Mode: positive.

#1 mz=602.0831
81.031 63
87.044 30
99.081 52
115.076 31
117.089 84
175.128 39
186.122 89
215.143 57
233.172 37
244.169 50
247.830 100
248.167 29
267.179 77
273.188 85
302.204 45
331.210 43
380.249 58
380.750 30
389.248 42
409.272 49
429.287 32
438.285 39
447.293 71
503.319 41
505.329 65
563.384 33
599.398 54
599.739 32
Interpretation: By mass alone: 115.076 C6H11O2+, 99.081 C6H11O+, 87.044 C4H7O2+. Formula: undetermined. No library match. Observed at 561 s.

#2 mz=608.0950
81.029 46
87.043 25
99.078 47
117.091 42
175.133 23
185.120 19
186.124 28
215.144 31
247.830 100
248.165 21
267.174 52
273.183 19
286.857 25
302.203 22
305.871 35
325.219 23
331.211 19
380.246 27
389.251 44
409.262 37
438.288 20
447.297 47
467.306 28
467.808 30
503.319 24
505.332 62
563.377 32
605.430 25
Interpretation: By mass alone: 117.091 C6H13O2+, 87.043 C4H7O2+. Formula: undetermined. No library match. Observed at 561 s.

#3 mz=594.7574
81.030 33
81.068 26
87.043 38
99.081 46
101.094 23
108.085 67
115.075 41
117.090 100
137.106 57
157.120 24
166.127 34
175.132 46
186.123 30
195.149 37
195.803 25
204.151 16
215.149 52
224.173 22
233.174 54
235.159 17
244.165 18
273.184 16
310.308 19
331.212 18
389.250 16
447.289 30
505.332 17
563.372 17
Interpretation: By mass alone: 99.081 C6H11O+. Formula: undetermined. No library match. Observed at 562 s.

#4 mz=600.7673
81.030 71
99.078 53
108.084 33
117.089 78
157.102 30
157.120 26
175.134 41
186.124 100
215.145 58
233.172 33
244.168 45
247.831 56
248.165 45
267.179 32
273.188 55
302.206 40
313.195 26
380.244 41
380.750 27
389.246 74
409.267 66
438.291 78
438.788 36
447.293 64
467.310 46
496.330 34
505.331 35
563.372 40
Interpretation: By mass alone: 157.102 C12H13+. Formula: undetermined. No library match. Observed at 564 s.

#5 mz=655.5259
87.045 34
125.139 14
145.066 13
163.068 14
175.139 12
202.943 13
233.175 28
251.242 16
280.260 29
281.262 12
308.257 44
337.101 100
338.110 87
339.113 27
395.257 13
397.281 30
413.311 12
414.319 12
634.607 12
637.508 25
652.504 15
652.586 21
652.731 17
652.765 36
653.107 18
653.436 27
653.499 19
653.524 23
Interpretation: Ion formula C37H71N2O7+; adduct and structure open. A better scan would help confirm this. Observed at 564 s.

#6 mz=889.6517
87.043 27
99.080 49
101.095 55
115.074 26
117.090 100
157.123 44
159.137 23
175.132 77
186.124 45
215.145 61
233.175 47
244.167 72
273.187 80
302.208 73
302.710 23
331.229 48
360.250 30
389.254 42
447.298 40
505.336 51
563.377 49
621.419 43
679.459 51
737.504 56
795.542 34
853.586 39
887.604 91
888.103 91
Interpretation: By mass alone: 157.123 C9H17O2+, 87.043 C4H7O2+. Formula: undetermined. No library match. Observed at 564 s.

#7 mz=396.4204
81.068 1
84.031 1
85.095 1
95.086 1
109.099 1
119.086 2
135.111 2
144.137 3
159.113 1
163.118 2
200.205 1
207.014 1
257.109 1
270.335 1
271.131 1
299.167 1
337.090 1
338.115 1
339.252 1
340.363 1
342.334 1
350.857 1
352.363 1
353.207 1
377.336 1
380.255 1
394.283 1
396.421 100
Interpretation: Ion formula probably C26H54NO+. A better scan would help confirm this. Observed at 565 s.

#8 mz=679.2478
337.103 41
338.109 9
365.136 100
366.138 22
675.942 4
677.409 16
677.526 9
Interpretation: Ion formula probably C35H35N8O5S+. A better scan would help confirm this. Observed at 565 s.
Ranked candidates for C35H34N8O5S [M+H]+: [C-]#[N+]C(=Cc1cc2c(s1)-c1ccc(N(C)CCOC(=O)NCc3ccc(COc4nc(N)nc5nc[nH]c45)cc3)cc1C2(C)C)C(=O)OC 9% | COC(=O)C(C#N)=Cc1cc2c(s1)-c1ccc(N(C)CCOC(=O)NCc3ccc(COc4nc(N)nc5nc[nH]c45)cc3)cc1C2(C)C 5% | other 86%

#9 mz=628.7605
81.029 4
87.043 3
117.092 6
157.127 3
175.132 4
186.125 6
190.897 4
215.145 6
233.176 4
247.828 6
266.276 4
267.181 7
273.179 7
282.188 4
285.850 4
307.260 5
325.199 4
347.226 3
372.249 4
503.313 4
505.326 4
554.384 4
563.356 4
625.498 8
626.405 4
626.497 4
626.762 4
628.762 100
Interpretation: Likely inorganic or metal-containing ion. A better scan would help confirm this. Observed at 569 s.

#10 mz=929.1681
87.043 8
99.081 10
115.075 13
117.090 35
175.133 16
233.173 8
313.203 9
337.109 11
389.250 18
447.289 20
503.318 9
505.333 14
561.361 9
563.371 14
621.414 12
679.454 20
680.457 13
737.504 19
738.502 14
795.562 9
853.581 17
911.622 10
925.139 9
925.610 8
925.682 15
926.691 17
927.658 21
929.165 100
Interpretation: By mass alone: 99.081 C6H11O+, 87.043 C4H7O2+. Formula: undetermined. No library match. Observed at 569 s.

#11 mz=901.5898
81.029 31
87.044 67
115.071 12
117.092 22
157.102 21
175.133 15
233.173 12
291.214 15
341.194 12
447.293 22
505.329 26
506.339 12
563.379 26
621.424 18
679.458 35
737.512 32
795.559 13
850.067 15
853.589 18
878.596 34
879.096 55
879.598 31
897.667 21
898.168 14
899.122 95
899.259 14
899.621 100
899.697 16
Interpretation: Neutral losses: CH4S to 853.589. By mass alone: 117.092 C6H13O2+, 87.044 C4H7O2+. Formula: undetermined. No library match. Observed at 569 s.

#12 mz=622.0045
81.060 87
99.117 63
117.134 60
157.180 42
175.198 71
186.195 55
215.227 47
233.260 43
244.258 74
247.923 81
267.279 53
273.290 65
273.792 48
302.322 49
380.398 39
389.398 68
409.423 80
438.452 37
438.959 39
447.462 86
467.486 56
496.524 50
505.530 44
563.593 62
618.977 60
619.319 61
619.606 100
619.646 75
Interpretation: By mass alone: 99.117 C7H15+. Formula: undetermined. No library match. Observed at 572 s.

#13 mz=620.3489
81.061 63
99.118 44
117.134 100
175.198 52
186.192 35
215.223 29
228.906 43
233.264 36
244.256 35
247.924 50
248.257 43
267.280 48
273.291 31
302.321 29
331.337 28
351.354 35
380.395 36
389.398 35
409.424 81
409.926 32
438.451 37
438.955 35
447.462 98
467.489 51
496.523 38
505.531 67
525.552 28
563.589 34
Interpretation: By mass alone: 99.118 C7H15+. Formula: undetermined. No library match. Observed at 574 s.

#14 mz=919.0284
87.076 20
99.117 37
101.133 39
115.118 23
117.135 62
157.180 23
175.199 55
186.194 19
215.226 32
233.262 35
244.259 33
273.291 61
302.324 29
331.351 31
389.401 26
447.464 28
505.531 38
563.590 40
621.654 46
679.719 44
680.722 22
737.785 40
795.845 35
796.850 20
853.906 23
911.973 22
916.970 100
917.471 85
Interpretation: By mass alone: 101.133 C7H17+, 99.117 C7H15+. Formula: undetermined. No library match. Observed at 574 s.

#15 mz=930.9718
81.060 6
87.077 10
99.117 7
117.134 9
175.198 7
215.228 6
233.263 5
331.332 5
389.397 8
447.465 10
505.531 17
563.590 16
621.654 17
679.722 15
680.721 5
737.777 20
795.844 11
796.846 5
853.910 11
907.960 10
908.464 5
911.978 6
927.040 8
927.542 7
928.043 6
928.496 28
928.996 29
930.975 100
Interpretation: By mass alone: 99.117 C7H15+. Formula: undetermined. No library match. Observed at 579 s.

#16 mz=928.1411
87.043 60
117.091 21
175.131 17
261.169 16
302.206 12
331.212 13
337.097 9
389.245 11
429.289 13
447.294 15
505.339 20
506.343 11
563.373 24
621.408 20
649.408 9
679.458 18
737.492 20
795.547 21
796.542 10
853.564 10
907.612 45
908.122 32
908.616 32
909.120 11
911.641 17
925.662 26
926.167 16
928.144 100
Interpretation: By mass alone: 117.091 C6H13O2+, 87.043 C4H7O2+. Formula: undetermined. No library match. Observed at 581 s.

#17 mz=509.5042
101.071 5 C4H9N2O+
142.938 47
160.949 9
226.217 9 C14H28NO+
227.219 6
253.261 33
254.247 92 C16H32NO+
255.250 15
256.248 5
271.271 22
281.295 29 C18H37N2+
282.280 56 C18H36NO+
283.283 18
299.310 9
310.314 8
328.344 5
506.541 7
509.504 100 C32H65N2O2+ precursor
Interpretation: Tentatively N-[2-(tetradecanoylamino)ethyl]hexadecanamide, CCCCCCCCCCCCCCCC(=O)NCCNC(=O)CCCCCCCCCCCCC or a related isomer (C32H64N2O2, [M+H]+). Observed at 581 s.
Ranked candidates for C32H64N2O2 [M+H]+: N-[2-(tetradecanoylamino)ethyl]hexadecanamide, CCCCCCCCCCCCCCCC(=O)NCCNC(=O)CCCCCCCCCCCCC 61% | other 39%

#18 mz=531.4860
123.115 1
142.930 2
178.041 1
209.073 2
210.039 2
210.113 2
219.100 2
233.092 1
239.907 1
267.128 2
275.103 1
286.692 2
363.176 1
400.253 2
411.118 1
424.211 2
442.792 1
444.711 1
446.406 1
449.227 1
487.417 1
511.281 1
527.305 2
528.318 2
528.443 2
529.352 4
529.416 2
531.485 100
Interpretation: Ion formula probably C32H64N2NaO2+. Another ion of the same compound would help confirm this. Observed at 581 s.

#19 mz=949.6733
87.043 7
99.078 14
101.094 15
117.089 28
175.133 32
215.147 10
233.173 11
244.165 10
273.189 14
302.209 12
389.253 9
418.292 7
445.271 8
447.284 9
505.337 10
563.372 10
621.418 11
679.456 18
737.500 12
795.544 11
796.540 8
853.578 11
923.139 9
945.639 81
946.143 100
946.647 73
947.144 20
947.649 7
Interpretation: By mass alone: 87.043 C4H7O2+. Formula: undetermined. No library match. Observed at 584 s.

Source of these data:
Source: Homo sapiens
Acquired on: maXis
Sample: material: feces
Dataset: Danone fermentation study
Accession: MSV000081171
